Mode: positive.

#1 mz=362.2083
86.0964:273[C5H12N+] 104.0521:69 110.0713:121[C5H8N3+] 116.0707:318[C5H10NO2+] 117.0765:65 120.0811:999[C8H10N+] 130.0873:58[C6H12NO2+] 132.1040:57 141.1012:68[C7H13N2O+] 155.0823:64[C7H11N2O2+] 169.0982:88[C8H13N2O2+] 175.1225:70[C11H15N2+] 201.1406:255[C13H17N2+] 202.1228:83[C13H16NO+] 217.1366:94 229.1539:76[C11H21N2O3+] 230.1201:145 245.1331:97 247.1438:584[C14H19N2O2+] 248.1478:166 255.1437:64 263.1408:349 264.1425:76 326.7151:95 327.2138:66 345.1767:68 360.1926:158 362.2077:715[C19H28N3O4+ precursor]
Tentatively Val-Phe-Pro, CC(C)C(N)C(=O)NC(Cc1ccccc1)C(=O)N1CCCC1C(=O)O or a related isomer (C19H27N3O4, [M+H]+). Observed at 2.5 min.

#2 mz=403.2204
86.0966:999[C5H12N+] 116.0729:210 120.0800:239[C8H10N+] 129.1019:235[C6H13N2O+] 130.0506:243[C5H8NO3+] 136.0771:552[C8H10NO+] 143.1186:356[C7H15N2O+] 157.0979:195[C7H13N2O2+] 160.0417:216 171.1126:207[C8H15N2O2+] 172.1159:155 185.1258:191 200.1402:171[C9H18N3O2+] 214.1182:169[C9H16N3O3+] 215.1347:171 219.1337:214[C9H19N2O4+] 229.1221:207[C15H17O2+] 233.1494:595[C10H21N2O4+] 243.1364:178 249.1293:152 256.1682:176 284.1964:843[C14H26N3O3+] 286.1719:154 292.6826:163 300.1588:176 384.1939:174 385.2437:429 403.2221:908[C17H31N4O7+ precursor]
Tentative composition C17H31N4O7+. The call may need more than this one scan. Observed at 2.4 min.

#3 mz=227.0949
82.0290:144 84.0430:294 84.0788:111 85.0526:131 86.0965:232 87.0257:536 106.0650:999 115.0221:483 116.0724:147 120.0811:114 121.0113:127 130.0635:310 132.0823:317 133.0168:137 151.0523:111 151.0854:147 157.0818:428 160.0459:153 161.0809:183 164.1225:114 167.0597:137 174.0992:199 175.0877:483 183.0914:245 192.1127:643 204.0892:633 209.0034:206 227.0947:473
Fragments with one fitting formula: 120.0811 C8H10N+, 86.0965 C5H12N+, 82.0290 C4H4NO+. Often a marker: 86.0965 (leucine or isoleucine immonium); isomers are possible. Formula: undetermined. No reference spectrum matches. Observed at 2.4 min.

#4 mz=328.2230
84.0802:101[C5H10N+] 86.0968:537[C5H12N+] 116.0709:151[C5H10NO2+] 117.0736:45 120.0794:112[C8H10N+] 130.0865:47[C6H12NO2+] 136.0735:53 143.1188:125[C7H15N2O+] 147.1102:54 160.0444:106 169.1326:42[C9H17N2O+] 171.1138:41[C8H15N2O2+] 173.1274:37[C8H17N2O2+] 183.1515:60 185.1664:165[C10H21N2O+] 197.1311:77[C15H17+] 211.1445:208[C11H19N2O2+] 212.1427:48[C15H18N+] 213.1608:584[C11H21N2O2+] 214.1647:58 215.1401:797[C10H19N2O3+] 216.1412:60 229.1552:148[C11H21N2O3+] 277.1411:41 311.1966:63[C16H27N2O4+] 326.1819:58 326.6943:53 328.2220:999[C16H30N3O4+ precursor]
Tentatively Ile-Pro-Val, CCC(C)C(N)C(=O)N1CCCC1C(=O)NC(C(=O)O)C(C)C or a related isomer (C16H29N3O4, [M+H]+). Observed at 2.4 min.
Chance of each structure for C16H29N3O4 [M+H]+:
Ile-Pro-Val, CCC(C)C(N)C(=O)N1CCCC1C(=O)NC(C(=O)O)C(C)C: 0.14
Leu-Pro-Val, CC(C)CC(N)C(=O)N1CCCC1C(=O)NC(C(=O)O)C(C)C: 0.06
Leu-Val-Pro, CC(C)CC(N)C(=O)NC(C(=O)N1CCCC1C(=O)O)C(C)C: 0.03
other: 0.77

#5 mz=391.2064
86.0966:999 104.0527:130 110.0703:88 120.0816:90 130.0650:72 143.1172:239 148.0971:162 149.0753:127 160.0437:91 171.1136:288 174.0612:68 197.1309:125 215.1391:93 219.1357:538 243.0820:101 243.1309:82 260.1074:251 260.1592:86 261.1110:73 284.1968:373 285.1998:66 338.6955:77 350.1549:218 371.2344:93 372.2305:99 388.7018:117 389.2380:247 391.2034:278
Fragments with one fitting formula: 86.0966 C5H12N+. Often a marker: 86.0966 (leucine or isoleucine immonium); isomers are possible. Formula: undetermined. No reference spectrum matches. Observed at 2.4 min.

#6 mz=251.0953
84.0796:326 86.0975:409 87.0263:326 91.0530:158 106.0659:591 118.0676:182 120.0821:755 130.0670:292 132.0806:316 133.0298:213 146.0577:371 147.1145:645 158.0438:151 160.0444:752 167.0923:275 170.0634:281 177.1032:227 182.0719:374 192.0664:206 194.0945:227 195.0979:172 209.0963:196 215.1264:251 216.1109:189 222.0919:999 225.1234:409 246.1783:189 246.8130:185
Fragments with one fitting formula: 86.0975 C5H12N+, 84.0796 C5H10N+. Often a marker: 86.0975 (leucine or isoleucine immonium), 84.0796 (lysine or pipecolate immonium); isomers are possible. Formula: undetermined. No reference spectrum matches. Observed at 2.5 min.

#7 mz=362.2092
86.0961:198[C5H12N+] 100.0768:42[C5H10NO+] 110.0736:57 116.0721:429[C5H10NO2+] 117.0734:53 120.0812:985[C8H10N+] 130.0865:41[C6H12NO2+] 136.0786:41 156.0995:47 201.1282:149[C14H17O+] 202.1264:69 204.1001:41[C12H14NO2+] 213.1254:42 215.1378:46[C10H19N2O3+] 217.1359:90 219.1446:42 229.1191:86[C10H17N2O4+] 230.1179:148[C14H16NO2+] 245.1246:64 247.1450:844[C14H19N2O2+] 248.1485:143 263.1390:587[C14H19N2O3+] 264.1428:84 326.7120:117 345.1812:84[C19H25N2O4+] 360.1931:136 362.2092:999[C19H28N3O4+ precursor]
Tentatively Val-Phe-Pro, CC(C)C(N)C(=O)NC(Cc1ccccc1)C(=O)N1CCCC1C(=O)O or a related isomer (C19H27N3O4, [M+H]+). Observed at 2.6 min.

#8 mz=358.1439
86.0962:105[C5H12N+] 116.0708:999[C5H10NO2+] 117.0747:50 167.0819:249[C8H11N2O2+] 215.0859:46[C9H15N2O2S+] 229.1187:68[C10H17N2O4+] 243.0811:76[C10H15N2O3S+] 243.1341:125[C11H19N2O4+] 358.1440:72[C15H24N3O5S+ precursor]
Likely formula C15H23N3O5S ([M+H]+, ion C15H24N3O5S+). Observed at 2.4 min.
Chance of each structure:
CSCCC(NC(=O)C1CCC(=O)N1)C(=O)N1CCCC1C(=O)O as [M+H]+ (in silico): 0.21
Glu-Met-Pro, CSCCC(NC(=O)C(N)CCC(=O)O)C(=O)N1CCCC1C(=O)O as [M+H-H2O]+: 0.05
other: 0.74

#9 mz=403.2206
84.0801:113[C5H10N+] 86.0968:999[C5H12N+] 104.0527:111 116.0704:426[C5H10NO2+] 120.0806:502[C8H10N+] 129.1028:259[C6H13N2O+] 136.0760:327[C8H10NO+] 143.1213:283 157.0579:111 157.0978:110[C7H13N2O2+] 158.0929:166[C6H12N3O2+] 159.0817:126[C11H11O+] 160.0443:149 171.1142:175[C8H15N2O2+] 172.0673:120 187.1463:122[C14H19+] 215.1178:114[C13H15N2O+] 215.1363:116 229.1505:152 232.1335:111[C14H18NO2+] 233.1471:267[C10H21N2O4+] 244.1696:117[C16H22NO+] 256.1701:142 284.1977:215[C14H26N3O3+] 293.1835:135 347.7185:128 401.7019:126 403.2180:779[C17H31N4O7+ precursor]
Tentative composition C17H31N4O7+. The call may need more than this one scan. Observed at 2.4 min.

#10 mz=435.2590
86.0956:288[C5H12N+] 88.0375:63 116.0714:62[C5H10NO2+] 120.0795:106[C8H10N+] 129.1035:153[C6H13N2O+] 136.0766:127[C8H10NO+] 147.1125:109[C6H15N2O2+] 159.0795:109[C11H11O+] 160.0441:146 171.0770:95[C7H11N2O3+] 185.1649:491[C10H21N2O+] 187.1085:64[C8H15N2O3+] 189.0829:69 199.1072:79[C9H15N2O3+] 204.1356:73 213.1596:466[C11H21N2O2+] 215.1373:144[C10H19N2O3+] 217.0832:75[C8H13N2O5+] 227.0991:96 229.1591:66[C16H21O+] 252.1005:73 318.1795:102[C17H24N3O3+] 329.1826:999 329.6843:207 330.1798:80[C18H24N3O3+] 433.2227:246 433.7187:63 435.2565:142[C22H35N4O5+ precursor]
Tentative composition C22H35N4O5+. This scan alone may not settle the call. Observed at 2.5 min.

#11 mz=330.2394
86.0957:758[C5H12N+] 87.1000:120 114.0384:135 116.0715:321[C5H10NO2+] 120.0801:196[C8H10N+] 129.1033:119[C6H13N2O+] 132.1006:176[C6H14NO2+] 136.0789:110 143.1168:132[C7H15N2O+] 160.0433:281 161.0906:116[C6H13N2O3+] 171.1502:299[C9H19N2O+] 173.1333:347[C13H17+] 175.1223:176[C11H15N2+] 185.1659:646[C10H21N2O+] 199.1438:546[C10H19N2O2+] 200.1481:117 201.1254:440[C14H17O+] 213.1616:999[C11H21N2O2+] 214.1638:179 215.1390:145[C10H19N2O3+] 229.1566:254 245.1911:113 293.1337:132 311.1565:161 311.1955:152 328.2230:851 330.2359:444[C16H32N3O4+ precursor]
Likely formula C16H31N3O4 ([M+H]+, ion C16H32N3O4+). This scan alone may not settle the call. Observed at 2.5 min.
Chance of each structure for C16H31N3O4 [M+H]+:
Ile-Val-Val, CCC(C)C(N)C(=O)NC(C(=O)NC(C(=O)O)C(C)C)C(C)C: 0.07
Leu-Val-Val, CC(C)CC(N)C(=O)NC(C(=O)NC(C(=O)O)C(C)C)C(C)C: 0.05
other: 0.88

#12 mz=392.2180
84.0457:61[C4H6NO+] 86.0951:293[C5H12N+] 104.0528:66 106.0665:106[C7H8N+] 110.0713:92[C5H8N3+] 116.0732:86 120.0811:193[C8H10N+] 129.1003:65 130.0503:58[C5H8NO3+] 136.0760:449[C8H10NO+] 148.0985:58 175.0886:61 177.1020:107[C10H13N2O+] 188.0746:59 211.1461:67 219.1273:72 229.1550:707[C11H21N2O3+] 230.1570:106 233.0933:87[C12H13N2O3+] 233.1311:121[C18H17+] 243.1336:71[C11H19N2O4+] 249.1603:58[C14H21N2O2+] 261.0911:103 261.1286:85[C19H17O+] 276.1319:81[C14H18N3O3+] 277.1452:114[C16H21O4+] 350.1535:294 392.2197:999[C20H30N3O5+ precursor]
Tentatively Tyr-Pro-Ile, CCC(C)C(NC(=O)C1CCCN1C(=O)C(N)Cc1ccc(O)cc1)C(=O)O or a related isomer (C20H29N3O5, [M+H]+). Observed at 2.6 min.
Chance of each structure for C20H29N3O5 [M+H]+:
Tyr-Pro-Ile, CCC(C)C(NC(=O)C1CCCN1C(=O)C(N)Cc1ccc(O)cc1)C(=O)O: 0.07
Tyr-Pro-Leu, CC(C)CC(NC(=O)C1CCCN1C(=O)C(N)Cc1ccc(O)cc1)C(=O)O: 0.04
other: 0.89

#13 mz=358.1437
86.0962:71[C5H12N+] 116.0708:999[C5H10NO2+] 117.0750:52 120.0805:47[C8H10N+] 167.0816:256[C8H11N2O2+] 229.1182:48[C10H17N2O4+] 243.0803:52[C10H15N2O3S+] 243.1338:104[C11H19N2O4+] 358.1454:94[C15H24N3O5S+ precursor]
Likely formula C15H23N3O5S ([M+H]+, ion C15H24N3O5S+). Observed at 2.4 min.
Chance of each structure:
CSCCC(NC(=O)C1CCC(=O)N1)C(=O)N1CCCC1C(=O)O as [M+H]+ (in silico): 0.21
Glu-Met-Pro, CSCCC(NC(=O)C(N)CCC(=O)O)C(=O)N1CCCC1C(=O)O as [M+H-H2O]+: 0.05
other: 0.74

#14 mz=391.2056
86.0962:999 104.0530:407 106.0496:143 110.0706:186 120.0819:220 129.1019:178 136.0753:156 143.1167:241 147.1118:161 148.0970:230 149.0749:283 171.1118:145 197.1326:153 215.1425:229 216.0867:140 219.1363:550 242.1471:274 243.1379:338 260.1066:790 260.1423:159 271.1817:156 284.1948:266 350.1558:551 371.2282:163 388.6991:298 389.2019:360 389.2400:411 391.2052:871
Fragments with one fitting formula: 106.0496 C3H8NO3+, 86.0962 C5H12N+. Often a marker: 86.0962 (leucine or isoleucine immonium); isomers are possible. Formula: undetermined. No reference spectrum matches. Observed at 2.4 min.

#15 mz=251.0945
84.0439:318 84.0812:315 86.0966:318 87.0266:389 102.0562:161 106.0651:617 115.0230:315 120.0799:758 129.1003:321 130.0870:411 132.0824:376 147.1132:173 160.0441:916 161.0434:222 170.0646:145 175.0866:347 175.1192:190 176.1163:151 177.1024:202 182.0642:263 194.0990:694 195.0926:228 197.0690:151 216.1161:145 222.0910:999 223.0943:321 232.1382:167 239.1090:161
Fragments with one fitting formula: 102.0562 C4H8NO2+, 86.0966 C5H12N+, 84.0812 C5H10N+. Often a marker: 86.0966 (leucine or isoleucine immonium), 84.0812 (lysine or pipecolate immonium); isomers are possible. Candidate ion formulas, none certain: C12H16N2O2P+, score 0.15. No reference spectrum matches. Observed at 2.5 min.

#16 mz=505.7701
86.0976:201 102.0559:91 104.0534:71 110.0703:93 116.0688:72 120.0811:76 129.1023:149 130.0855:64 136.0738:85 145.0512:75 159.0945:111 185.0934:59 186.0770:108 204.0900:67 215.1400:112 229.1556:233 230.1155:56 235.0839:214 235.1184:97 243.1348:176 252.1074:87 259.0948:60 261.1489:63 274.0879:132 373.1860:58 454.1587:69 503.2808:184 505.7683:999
Fragments with one fitting formula: 120.0811 C8H10N+, 116.0688 C5H10NO2+, 102.0559 C4H8NO2+, 86.0976 C5H12N+. Often a marker: 120.0811 (phenylalanine immonium), 86.0976 (leucine or isoleucine immonium); isomers are possible. Formula: undetermined. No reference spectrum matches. Observed at 2.5 min.

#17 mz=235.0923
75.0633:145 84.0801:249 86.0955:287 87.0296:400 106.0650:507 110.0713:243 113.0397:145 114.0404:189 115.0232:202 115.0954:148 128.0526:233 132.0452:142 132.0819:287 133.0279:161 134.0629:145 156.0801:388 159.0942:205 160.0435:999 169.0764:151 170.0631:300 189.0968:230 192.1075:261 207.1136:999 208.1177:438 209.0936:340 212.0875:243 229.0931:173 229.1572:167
Fragments with one fitting formula: 86.0955 C5H12N+, 84.0801 C5H10N+. Often a marker: 86.0955 (leucine or isoleucine immonium), 84.0801 (lysine or pipecolate immonium); isomers are possible. Formula: undetermined. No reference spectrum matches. Observed at 2.3 min.

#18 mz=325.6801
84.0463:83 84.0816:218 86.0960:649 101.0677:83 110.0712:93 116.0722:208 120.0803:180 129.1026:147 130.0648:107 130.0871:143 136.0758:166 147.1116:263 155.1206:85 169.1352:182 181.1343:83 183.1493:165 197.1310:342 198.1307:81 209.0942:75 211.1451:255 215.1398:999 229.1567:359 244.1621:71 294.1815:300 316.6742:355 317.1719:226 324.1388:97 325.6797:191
Fragments with one fitting formula: 116.0722 C5H10NO2+, 86.0960 C5H12N+, 84.0816 C5H10N+. Often a marker: 86.0960 (leucine or isoleucine immonium), 84.0816 (lysine or pipecolate immonium); isomers are possible. Formula: undetermined. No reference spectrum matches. Observed at 2.3 min.

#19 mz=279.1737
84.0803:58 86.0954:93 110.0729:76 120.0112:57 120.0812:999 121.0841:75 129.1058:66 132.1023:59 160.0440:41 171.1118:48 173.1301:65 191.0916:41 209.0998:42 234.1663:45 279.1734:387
Fragments with one fitting formula: 120.0812 C8H10N+, 86.0954 C5H12N+, 84.0803 C5H10N+. Often a marker: 120.0812 (phenylalanine immonium); isomers are possible. Candidate ion formulas, none certain: C12H27N2O3S+, score 0.22. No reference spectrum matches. Observed at 2.4 min.

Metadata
Species: Mus musculus
Instrument: maXis
Study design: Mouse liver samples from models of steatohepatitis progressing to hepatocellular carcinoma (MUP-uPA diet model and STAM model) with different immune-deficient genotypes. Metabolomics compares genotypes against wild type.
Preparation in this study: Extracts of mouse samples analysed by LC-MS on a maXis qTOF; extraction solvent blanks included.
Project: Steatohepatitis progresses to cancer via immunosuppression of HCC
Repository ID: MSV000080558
